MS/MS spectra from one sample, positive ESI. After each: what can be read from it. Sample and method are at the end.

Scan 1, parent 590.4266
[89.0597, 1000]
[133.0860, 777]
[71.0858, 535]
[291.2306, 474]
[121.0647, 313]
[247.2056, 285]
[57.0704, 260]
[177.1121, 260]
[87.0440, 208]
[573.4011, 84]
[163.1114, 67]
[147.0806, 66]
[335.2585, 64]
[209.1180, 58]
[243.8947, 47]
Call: Tentatively CCCCCCCCCc1ccc(OCCOCCOCCOCCOCCOCCOCCOCCO)cc1 or a related isomer (C31H56O9, [M+NH4]+). Likely class: Phenol ethers. RT 6.6 min.
Possible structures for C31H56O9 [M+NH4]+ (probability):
CCCCCCCCCc1ccc(OCCOCCOCCOCCOCCOCCOCCOCCO)cc1 (0.42)
CCCCCCC(C)(C)c1ccc(OCCOCCOCCOCCOCCOCCOCCOCCO)cc1 (0.07)
CCC(C)CCC(CC)c1ccc(OCCOCCOCCOCCOCCOCCOCCOCCO)cc1 (0.03)
none of these (0.48)
Peak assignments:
m/z 573.4011 C31H57O9+
m/z 291.2306 C19H31O2+
m/z 247.2056 C17H27O+
m/z 209.1180 C12H17O3+
m/z 163.1114 C11H15O+
m/z 147.0806 C10H11O+
m/z 121.0647 C8H9O+
m/z 87.0440 C4H7O2+
m/z 71.0858 C5H11+
m/z 57.0704 C4H9+

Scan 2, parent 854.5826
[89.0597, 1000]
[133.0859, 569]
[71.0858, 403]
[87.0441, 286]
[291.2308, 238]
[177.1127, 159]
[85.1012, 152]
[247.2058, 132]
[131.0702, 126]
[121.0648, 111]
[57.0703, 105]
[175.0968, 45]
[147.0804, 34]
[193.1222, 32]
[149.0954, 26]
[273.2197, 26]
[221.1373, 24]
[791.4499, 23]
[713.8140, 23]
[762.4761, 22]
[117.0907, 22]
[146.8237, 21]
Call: Tentatively CCCCCCCCCc1ccc(OCCOCCOCCOCCOCCOCCOCCOCCOCCOCCOCCOCCOCCOCCO)cc1 or a related isomer (C43H80O15, [M+NH4]+). Likely class: Phenol ethers. RT 6.6 min.
Possible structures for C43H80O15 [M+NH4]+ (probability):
CCCCCCCCCc1ccc(OCCOCCOCCOCCOCCOCCOCCOCCOCCOCCOCCOCCOCCOCCO)cc1 (0.33)
CCC(C)CCC(CC)c1ccc(OCCOCCOCCOCCOCCOCCOCCOCCOCCOCCOCCOCCOCCOCCO)cc1 (0.06)
CCCCCCC(C)(C)c1ccc(OCCOCCOCCOCCOCCOCCOCCOCCOCCOCCOCCOCCOCCOCCO)cc1 (0.04)
none of these (0.57)
Peak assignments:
m/z 291.2308 C19H31O2+
m/z 247.2058 C17H27O+
m/z 177.1127 C8H17O4+
m/z 175.0968 C8H15O4+
m/z 133.0859 C6H13O3+
m/z 131.0702 C6H11O3+
m/z 121.0648 C8H9O+
m/z 89.0597 C4H9O2+
m/z 87.0441 C4H7O2+
m/z 85.1012 C6H13+
m/z 71.0858 C5H11+
m/z 57.0703 C4H9+

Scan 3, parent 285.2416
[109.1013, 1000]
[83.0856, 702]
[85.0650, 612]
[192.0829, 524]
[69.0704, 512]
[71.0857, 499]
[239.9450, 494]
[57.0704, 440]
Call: Best ion formula, uncertain: C17H33O3+. RT 6.6 min.
Peak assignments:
m/z 109.1013 C8H13+
m/z 85.0650 C5H9O+
m/z 83.0856 C6H11+
m/z 71.0857 C5H11+
m/z 69.0704 C5H9+
m/z 57.0704 C4H9+

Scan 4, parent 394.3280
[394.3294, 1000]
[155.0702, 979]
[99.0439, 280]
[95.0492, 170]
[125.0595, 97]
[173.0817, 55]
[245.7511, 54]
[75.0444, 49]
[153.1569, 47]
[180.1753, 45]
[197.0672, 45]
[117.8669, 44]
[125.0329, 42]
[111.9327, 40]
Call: Low-mass fragments fit 155.0702 C8H11O3+, 125.0595 C7H9O2+, 99.0439 C5H7O2+, 95.0492 C6H7O+. RT 6.6 min.

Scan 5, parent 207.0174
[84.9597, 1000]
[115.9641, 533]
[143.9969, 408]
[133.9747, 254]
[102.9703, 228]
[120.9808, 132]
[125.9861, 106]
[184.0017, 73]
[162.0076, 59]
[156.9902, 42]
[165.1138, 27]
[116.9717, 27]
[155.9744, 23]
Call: Reads as inorganic or metal-containing ion. RT 6.6 min.

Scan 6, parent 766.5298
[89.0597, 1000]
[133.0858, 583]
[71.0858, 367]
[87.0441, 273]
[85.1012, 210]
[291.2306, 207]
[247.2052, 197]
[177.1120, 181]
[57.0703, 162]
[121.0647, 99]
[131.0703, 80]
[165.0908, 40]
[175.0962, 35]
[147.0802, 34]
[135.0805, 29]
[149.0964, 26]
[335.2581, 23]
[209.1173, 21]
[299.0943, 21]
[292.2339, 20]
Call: Tentatively CCCCCCCCCc1ccc(OCCOCCOCCOCCOCCOCCOCCOCCOCCOCCOCCOCCO)cc1 or a related isomer (C39H72O13, [M+NH4]+). Likely class: Phenol ethers. RT 6.6 min.
Possible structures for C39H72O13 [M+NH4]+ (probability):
CCCCCCCCCc1ccc(OCCOCCOCCOCCOCCOCCOCCOCCOCCOCCOCCOCCO)cc1 (0.34)
CCCCCCC(C)(C)c1ccc(OCCOCCOCCOCCOCCOCCOCCOCCOCCOCCOCCOCCO)cc1 (0.10)
CCC(C)CCC(CC)c1ccc(OCCOCCOCCOCCOCCOCCOCCOCCOCCOCCOCCOCCO)cc1 (0.06)
CCCCC(CCCC)c1ccc(OCCOCCOCCOCCOCCOCCOCCOCCOCCOCCOCCOCCO)cc1 (0.03)
none of these (0.47)
Peak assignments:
m/z 291.2306 C19H31O2+
m/z 247.2052 C17H27O+
m/z 177.1120 C8H17O4+
m/z 165.0908 C10H13O2+
m/z 133.0858 C6H13O3+
m/z 131.0703 C6H11O3+
m/z 121.0647 C8H9O+
m/z 89.0597 C4H9O2+
m/z 87.0441 C4H7O2+
m/z 85.1012 C6H13+
m/z 71.0858 C5H11+
m/z 57.0703 C4H9+

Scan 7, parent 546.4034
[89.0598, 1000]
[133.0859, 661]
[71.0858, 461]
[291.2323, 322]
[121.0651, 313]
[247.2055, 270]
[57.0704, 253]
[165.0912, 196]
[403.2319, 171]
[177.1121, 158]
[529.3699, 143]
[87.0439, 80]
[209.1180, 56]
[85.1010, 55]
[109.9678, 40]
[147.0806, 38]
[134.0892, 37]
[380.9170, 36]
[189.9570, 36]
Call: Low-mass fragments fit 133.0859 C6H13O3+, 121.0651 C8H9O+, 89.0598 C4H9O2+, 87.0439 C4H7O2+, 85.1010 C6H13+, 71.0858 C5H11+, 57.0704 C4H9+. Often a marker: 133.0859 (polyethylene glycol unit), 89.0598 (polyethylene glycol unit); isomers are possible. RT 6.6 min.

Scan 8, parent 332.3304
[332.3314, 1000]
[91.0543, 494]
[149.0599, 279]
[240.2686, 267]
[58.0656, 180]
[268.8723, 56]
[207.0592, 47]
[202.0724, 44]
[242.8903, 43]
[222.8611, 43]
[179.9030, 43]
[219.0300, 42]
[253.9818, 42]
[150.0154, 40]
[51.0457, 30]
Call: [M]+ of C23H42N; probably Benzyl-dimethyl-tetradecylammonium, CCCCCCCCCCCCCC[N+](C)(C)Cc1ccccc1 or a near isomer. Likely class: Benzene and substituted derivatives. A better scan would help confirm this. RT 6.6 min.
Possible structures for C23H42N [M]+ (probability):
Benzyl-dimethyl-tetradecylammonium, CCCCCCCCCCCCCC[N+](C)(C)Cc1ccccc1 (0.87)
none of these (0.13)
Peak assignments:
m/z 332.3314 C23H42N+ precursor
m/z 240.2686 C16H34N+
m/z 91.0543 C7H7+
m/z 58.0656 C3H8N+

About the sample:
Species: Homo sapiens
Acquired on: Q Exactive
Time: 19:00 h
Extract: 80% methanol
Material: saliva
Project: SEED - Saliva Dataset
MassIVE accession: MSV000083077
